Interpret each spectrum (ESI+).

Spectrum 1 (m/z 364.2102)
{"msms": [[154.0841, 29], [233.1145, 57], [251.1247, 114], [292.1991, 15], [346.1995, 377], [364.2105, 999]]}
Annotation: Ion C18H31NNaO5+, likely [M+Na]+ of C18H31NO5; structure open. This scan alone may not settle the call. RT 4.7 min.
Assigned peaks: 364.2105: precursor; 346.1995: C18H29NNaO4+ (H2O lost); 233.1145: C12H18NaO3+; 154.0841: C6H13NNaO2+

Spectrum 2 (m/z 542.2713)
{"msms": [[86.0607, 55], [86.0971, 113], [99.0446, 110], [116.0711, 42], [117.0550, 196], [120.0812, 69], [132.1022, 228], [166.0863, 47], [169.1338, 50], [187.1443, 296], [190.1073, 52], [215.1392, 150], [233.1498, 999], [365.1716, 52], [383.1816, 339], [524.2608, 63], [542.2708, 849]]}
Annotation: Ion C25H40N3O10+, likely [M+H]+ of C25H39N3O10; structure open. RT 4.7 min.
Assigned peaks: 542.2708: precursor; 524.2608: C25H38N3O9+ (H2O lost); 383.1816: C18H27N2O7+; 365.1716: C18H25N2O6+; 233.1498: C10H21N2O4+; 215.1392: C10H19N2O3+; 190.1073: C8H16NO4+; 187.1443: C9H19N2O2+; 169.1338: C9H17N2O+; 166.0863: C9H12NO2+; 132.1022: C6H14NO2+; 120.0812: C8H10N+; 117.0550: C5H9O3+; 116.0711: C5H10NO2+; 99.0446: C5H7O2+; 86.0971: C5H12N+; 86.0607: C4H8NO+

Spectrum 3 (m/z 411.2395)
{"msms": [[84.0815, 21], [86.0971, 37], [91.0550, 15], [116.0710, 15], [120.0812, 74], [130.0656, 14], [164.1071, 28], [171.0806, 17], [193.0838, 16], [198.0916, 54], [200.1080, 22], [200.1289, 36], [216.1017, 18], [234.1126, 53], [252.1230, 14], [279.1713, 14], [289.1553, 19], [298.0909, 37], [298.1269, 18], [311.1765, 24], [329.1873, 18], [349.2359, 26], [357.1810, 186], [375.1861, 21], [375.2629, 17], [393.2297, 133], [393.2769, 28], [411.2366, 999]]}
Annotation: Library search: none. No formula scored well. Mass differences fit H2O to 393.2297. Low-mass fragments fit 130.0656 C9H8N+, 120.0812 C8H10N+, 116.0710 C5H10NO2+, 91.0550 C7H7+, 86.0971 C5H12N+, 84.0815 C5H10N+. Commonly read as 120.0812 (phenylalanine immonium), 86.0971 (leucine or isoleucine immonium), though other structures fit. RT 4.6 min.

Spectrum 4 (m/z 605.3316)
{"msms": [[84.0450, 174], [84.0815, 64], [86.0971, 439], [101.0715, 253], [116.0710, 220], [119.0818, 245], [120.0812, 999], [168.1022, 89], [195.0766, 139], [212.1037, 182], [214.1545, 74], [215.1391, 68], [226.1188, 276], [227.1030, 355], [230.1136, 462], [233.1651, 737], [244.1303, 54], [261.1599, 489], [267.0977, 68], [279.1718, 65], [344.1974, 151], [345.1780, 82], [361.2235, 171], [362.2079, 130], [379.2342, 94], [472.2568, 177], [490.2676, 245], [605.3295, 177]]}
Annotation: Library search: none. No formula scored well. Low-mass fragments fit 120.0812 C8H10N+, 119.0818 C4H11N2O2+, 116.0710 C5H10NO2+, 101.0715 C4H9N2O+, 86.0971 C5H12N+, 84.0815 C5H10N+, 84.0450 C4H6NO+. Commonly read as 120.0812 (phenylalanine immonium), 86.0971 (leucine or isoleucine immonium), 84.0450 (glutamate or glutamine fragment), though other structures fit. RT 4.6 min.

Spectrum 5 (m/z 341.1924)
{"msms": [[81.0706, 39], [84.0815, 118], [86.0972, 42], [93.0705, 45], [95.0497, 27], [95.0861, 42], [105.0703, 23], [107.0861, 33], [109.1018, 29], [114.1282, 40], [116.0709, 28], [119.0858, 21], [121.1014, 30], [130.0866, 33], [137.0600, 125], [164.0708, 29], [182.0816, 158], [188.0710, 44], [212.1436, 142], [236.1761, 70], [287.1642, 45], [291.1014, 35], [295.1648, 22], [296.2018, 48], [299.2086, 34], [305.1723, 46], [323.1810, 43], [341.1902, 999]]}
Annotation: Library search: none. No formula scored well. Mass differences fit 2 H2O to 305.1723. Low-mass fragments fit 130.0866 C6H12NO2+, 121.1014 C9H13+, 119.0858 C9H11+, 116.0709 C5H10NO2+, 114.1282 C7H16N+, 109.1018 C8H13+, 107.0861 C8H11+, 105.0703 C8H9+, 95.0861 C7H11+, 95.0497 C6H7O+, 93.0705 C7H9+, 86.0972 C5H12N+, 84.0815 C5H10N+, 81.0706 C6H9+. Commonly read as 86.0972 (leucine or isoleucine immonium), 84.0815 (lysine or pipecolate immonium), though other structures fit. RT 4.6 min.

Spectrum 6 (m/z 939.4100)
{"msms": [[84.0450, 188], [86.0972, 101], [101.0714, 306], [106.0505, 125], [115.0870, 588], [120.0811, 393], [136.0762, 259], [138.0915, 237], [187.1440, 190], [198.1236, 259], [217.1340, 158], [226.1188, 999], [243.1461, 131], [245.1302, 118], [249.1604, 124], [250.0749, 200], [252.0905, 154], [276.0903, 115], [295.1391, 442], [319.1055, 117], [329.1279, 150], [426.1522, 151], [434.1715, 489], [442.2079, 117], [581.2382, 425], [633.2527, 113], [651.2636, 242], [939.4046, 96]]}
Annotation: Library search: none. No formula scored well. Low-mass fragments fit 138.0915 C8H12NO+, 136.0762 C8H10NO+, 120.0811 C8H10N+, 115.0870 C5H11N2O+, 106.0505 C3H8NO3+, 101.0714 C4H9N2O+, 86.0972 C5H12N+, 84.0450 C4H6NO+. Commonly read as 136.0762 (tyrosine immonium), 120.0811 (phenylalanine immonium), 84.0450 (glutamate or glutamine fragment), though other structures fit. RT 4.6 min.

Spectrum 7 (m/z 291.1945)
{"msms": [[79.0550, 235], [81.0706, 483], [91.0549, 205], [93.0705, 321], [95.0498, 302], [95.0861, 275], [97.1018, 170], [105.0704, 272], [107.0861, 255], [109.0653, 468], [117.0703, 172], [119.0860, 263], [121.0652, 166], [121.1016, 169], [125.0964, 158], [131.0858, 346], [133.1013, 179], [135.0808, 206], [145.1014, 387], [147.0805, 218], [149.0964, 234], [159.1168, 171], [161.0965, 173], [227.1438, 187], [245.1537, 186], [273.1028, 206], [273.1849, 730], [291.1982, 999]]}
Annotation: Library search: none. No formula scored well. Mass differences fit H2O to 273.1849, C2H6O to 245.1537. Low-mass fragments fit 159.1168 C12H15+, 149.0964 C10H13O+, 145.1014 C11H13+, 135.0808 C9H11O+, 133.1013 C10H13+, 131.0858 C10H11+, 125.0964 C8H13O+, 121.1016 C9H13+, 121.0652 C8H9O+, 119.0860 C9H11+, 117.0703 C9H9+, 109.0653 C7H9O+, 107.0861 C8H11+, 105.0704 C8H9+, 97.1018 C7H13+, 95.0861 C7H11+, 95.0498 C6H7O+, 93.0705 C7H9+, 91.0549 C7H7+, 81.0706 C6H9+, 79.0550 C6H7+. Commonly read as 91.0549 (benzyl or tropylium), though other structures fit. RT 4.7 min.

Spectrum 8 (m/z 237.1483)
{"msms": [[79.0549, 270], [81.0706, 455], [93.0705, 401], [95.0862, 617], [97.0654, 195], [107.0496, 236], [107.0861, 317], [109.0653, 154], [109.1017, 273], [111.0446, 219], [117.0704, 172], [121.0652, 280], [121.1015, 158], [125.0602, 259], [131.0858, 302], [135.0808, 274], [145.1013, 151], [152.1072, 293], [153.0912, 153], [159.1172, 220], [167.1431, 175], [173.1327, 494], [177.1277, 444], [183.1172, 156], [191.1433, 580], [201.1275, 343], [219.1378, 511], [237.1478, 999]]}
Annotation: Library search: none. No formula scored well. Mass differences fit H2O to 219.1378, CH2O2 to 191.1433, C2H4O2 to 177.1277, CH2O2 + H2O to 173.1327. Low-mass fragments fit 173.1327 C13H17+, 159.1172 C12H15+, 145.1013 C11H13+, 135.0808 C9H11O+, 131.0858 C10H11+, 125.0602 C7H9O2+, 121.1015 C9H13+, 121.0652 C8H9O+, 117.0704 C9H9+, 111.0446 C6H7O2+, 109.1017 C8H13+, 109.0653 C7H9O+, 107.0861 C8H11+, 107.0496 C7H7O+, 97.0654 C6H9O+, 95.0862 C7H11+, 93.0705 C7H9+, 81.0706 C6H9+, 79.0549 C6H7+. RT 4.6 min.

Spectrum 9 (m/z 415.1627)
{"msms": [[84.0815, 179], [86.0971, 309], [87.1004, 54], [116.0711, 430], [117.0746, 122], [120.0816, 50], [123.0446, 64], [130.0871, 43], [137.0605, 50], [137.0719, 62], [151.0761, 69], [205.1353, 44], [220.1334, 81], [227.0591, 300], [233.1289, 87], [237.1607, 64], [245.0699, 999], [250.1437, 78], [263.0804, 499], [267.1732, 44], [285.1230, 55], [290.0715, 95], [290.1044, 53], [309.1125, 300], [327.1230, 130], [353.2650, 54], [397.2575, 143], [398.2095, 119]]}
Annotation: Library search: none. No formula scored well. Low-mass fragments fit 151.0761 C9H11O2+, 137.0719 C7H9N2O+, 123.0446 C7H7O2+, 120.0816 C8H10N+, 116.0711 C5H10NO2+, 86.0971 C5H12N+, 84.0815 C5H10N+. Commonly read as 86.0971 (leucine or isoleucine immonium), 84.0815 (lysine or pipecolate immonium), though other structures fit. RT 4.6 min.

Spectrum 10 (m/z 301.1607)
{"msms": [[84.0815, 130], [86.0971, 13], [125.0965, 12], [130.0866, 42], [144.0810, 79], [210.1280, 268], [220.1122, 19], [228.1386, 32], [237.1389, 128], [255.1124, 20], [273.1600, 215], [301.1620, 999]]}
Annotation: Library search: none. No formula scored well. Low-mass fragments fit 84.0815 C5H10N+. Commonly read as 84.0815 (lysine or pipecolate immonium), though other structures fit. RT 4.6 min.

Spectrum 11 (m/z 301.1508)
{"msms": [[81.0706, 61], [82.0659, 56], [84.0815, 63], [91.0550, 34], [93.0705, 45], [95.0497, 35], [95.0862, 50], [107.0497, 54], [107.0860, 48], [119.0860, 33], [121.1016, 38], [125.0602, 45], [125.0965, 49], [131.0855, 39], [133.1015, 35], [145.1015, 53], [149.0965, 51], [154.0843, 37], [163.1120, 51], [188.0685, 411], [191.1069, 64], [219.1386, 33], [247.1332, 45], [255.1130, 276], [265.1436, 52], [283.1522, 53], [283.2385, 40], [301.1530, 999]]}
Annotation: Best ion formula, uncertain: C12H21N4O5+. The call may need more than this one scan. RT 4.7 min.
Assigned peaks: 301.1530: precursor; 149.0965: C10H13O+; 133.1015: C10H13+; 131.0855: C10H11+; 125.0965: C8H13O+; 125.0602: C7H9O2+; 121.1016: C9H13+; 119.0860: C9H11+; 107.0860: C8H11+; 107.0497: C7H7O+; 95.0862: C7H11+; 95.0497: C6H7O+; 93.0705: C7H9+; 91.0550: C7H7+; 84.0815: C5H10N+; 82.0659: C5H8N+; 81.0706: C6H9+

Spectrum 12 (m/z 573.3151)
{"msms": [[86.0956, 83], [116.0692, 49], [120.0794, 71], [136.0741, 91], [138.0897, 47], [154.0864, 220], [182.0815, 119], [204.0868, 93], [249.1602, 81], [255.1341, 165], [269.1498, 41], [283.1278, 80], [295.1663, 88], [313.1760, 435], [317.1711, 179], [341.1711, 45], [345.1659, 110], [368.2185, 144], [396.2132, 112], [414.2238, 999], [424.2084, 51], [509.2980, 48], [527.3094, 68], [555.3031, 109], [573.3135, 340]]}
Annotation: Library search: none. Ranked ion formulas (unconfirmed): C26H45N4O10+ (score 0.14, explains 93%). RT 4.6 min.

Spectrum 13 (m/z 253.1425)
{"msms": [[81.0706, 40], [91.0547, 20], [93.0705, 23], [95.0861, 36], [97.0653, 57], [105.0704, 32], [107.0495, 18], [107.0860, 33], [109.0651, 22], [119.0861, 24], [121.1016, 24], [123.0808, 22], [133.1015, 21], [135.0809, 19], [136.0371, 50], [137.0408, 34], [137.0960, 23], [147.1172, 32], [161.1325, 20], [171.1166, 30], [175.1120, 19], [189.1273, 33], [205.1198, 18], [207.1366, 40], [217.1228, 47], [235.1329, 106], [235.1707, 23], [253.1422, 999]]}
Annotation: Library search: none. No formula scored well. Mass differences fit H2O to 235.1329, 2 H2O to 217.1228, CH2O2 to 207.1366, CH2O2 + H2O to 189.1273. Low-mass fragments fit 161.1325 C12H17+, 147.1172 C11H15+, 135.0809 C9H11O+, 133.1015 C10H13+, 123.0808 C8H11O+, 121.1016 C9H13+, 119.0861 C9H11+, 109.0651 C7H9O+, 107.0860 C8H11+, 107.0495 C7H7O+, 105.0704 C8H9+, 97.0653 C6H9O+, 95.0861 C7H11+, 93.0705 C7H9+, 91.0547 C7H7+, 81.0706 C6H9+. Commonly read as 91.0547 (benzyl or tropylium), though other structures fit. RT 4.7 min.

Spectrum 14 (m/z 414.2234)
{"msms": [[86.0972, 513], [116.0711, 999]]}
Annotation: Ion C19H32N3O7+, likely [M+H]+ of C19H31N3O7; structure open. RT 4.6 min.
Assigned peaks: 116.0711: C5H10NO2+; 86.0972: C5H12N+

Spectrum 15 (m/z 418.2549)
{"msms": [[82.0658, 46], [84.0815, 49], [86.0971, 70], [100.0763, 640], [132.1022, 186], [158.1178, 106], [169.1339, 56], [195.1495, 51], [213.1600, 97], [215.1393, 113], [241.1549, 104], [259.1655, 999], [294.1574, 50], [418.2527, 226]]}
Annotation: Best ion formula, uncertain: C19H36N3O7+. RT 4.6 min.
Assigned peaks: 418.2527: precursor; 259.1655: C12H23N2O4+; 241.1549: C12H21N2O3+; 215.1393: C10H19N2O3+; 213.1600: C11H21N2O2+; 195.1495: C11H19N2O+; 169.1339: C9H17N2O+; 158.1178: C8H16NO2+; 132.1022: C6H14NO2+; 100.0763: C5H10NO+; 86.0971: C5H12N+; 84.0815: C5H10N+; 82.0658: C5H8N+

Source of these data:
Species: Mus musculus
Acquired on: Q Exactive
Study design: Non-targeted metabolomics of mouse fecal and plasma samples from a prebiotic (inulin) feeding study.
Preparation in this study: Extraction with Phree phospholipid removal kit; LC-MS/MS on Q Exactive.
Material: feces
Extract: Phree phospholipid removal kit
Treatment: inulin prebiotic
Dataset: Plasma and Fecal Samples
Keywords: metabolomics, plasma
